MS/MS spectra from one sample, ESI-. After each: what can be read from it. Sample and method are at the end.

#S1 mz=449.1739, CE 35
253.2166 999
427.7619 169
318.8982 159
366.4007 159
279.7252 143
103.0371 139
Ion formula probably C24H30ClO6-. Observed at 133 s.

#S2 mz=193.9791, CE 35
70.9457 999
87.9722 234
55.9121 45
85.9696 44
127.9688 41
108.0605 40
Reads as inorganic or metal-containing ion. Observed at 133 s.

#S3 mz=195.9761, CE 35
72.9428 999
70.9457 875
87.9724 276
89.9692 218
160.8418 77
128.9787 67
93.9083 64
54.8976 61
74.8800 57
Reads as inorganic or metal-containing ion. Observed at 135 s.

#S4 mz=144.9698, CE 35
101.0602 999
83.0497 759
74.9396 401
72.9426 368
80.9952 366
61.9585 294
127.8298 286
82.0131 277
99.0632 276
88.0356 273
Reads as inorganic or metal-containing ion. A better scan would help confirm this. Observed at 135 s.

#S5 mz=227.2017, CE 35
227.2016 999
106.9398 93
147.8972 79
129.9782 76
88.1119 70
Ion formula probably C14H27O2-. Observed at 135 s.

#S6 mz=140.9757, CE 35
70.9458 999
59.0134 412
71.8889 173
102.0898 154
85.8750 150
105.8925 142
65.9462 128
Reads as inorganic or metal-containing ion. Observed at 136 s.

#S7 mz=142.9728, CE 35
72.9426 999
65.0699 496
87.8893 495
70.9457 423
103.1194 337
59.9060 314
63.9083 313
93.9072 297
Reads as inorganic or metal-containing ion. Observed at 136 s.

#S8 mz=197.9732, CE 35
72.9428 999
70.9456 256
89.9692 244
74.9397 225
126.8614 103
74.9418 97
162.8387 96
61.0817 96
Reads as inorganic or metal-containing ion. Observed at 137 s.

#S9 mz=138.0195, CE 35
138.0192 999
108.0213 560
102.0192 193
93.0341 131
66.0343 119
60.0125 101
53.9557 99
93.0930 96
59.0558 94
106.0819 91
Ion formula C6H4NO3-; adduct and structure open. A better scan would help confirm this. Observed at 137 s.

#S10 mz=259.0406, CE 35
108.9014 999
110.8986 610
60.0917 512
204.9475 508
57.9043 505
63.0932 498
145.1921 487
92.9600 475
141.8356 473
Reads as inorganic or metal-containing ion. Observed at 137 s.

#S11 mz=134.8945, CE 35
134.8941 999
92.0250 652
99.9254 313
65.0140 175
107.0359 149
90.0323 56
No annotation. Observed at 137 s.

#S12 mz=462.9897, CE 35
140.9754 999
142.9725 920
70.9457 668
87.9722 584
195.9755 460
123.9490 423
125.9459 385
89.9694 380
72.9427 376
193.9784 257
Reads as inorganic or metal-containing ion. Observed at 137 s.

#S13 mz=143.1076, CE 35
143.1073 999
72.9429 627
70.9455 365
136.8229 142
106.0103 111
Ion formula C8H15O2-; adduct and structure open. A better scan would help confirm this. Some main peaks are unassigned, so the spectrum may be mixed. The spectrum may be mixed. Observed at 138 s.

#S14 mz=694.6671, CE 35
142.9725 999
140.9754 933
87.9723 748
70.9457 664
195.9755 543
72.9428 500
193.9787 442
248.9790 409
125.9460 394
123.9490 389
Reads as inorganic or metal-containing ion. The spectrum may be mixed. Observed at 139 s.

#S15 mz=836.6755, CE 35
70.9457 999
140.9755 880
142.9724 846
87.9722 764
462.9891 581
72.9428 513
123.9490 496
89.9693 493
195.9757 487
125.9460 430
Reads as multiply charged ion. Another ion of the same compound would help confirm this. The spectrum may be mixed. Observed at 139 s.

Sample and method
Source: Vibrio cholerae
MS platform: Thermo Fusion Orbitrap
Method: hilic neg
Strain: N16961 background
Material: bacterial cells
Sample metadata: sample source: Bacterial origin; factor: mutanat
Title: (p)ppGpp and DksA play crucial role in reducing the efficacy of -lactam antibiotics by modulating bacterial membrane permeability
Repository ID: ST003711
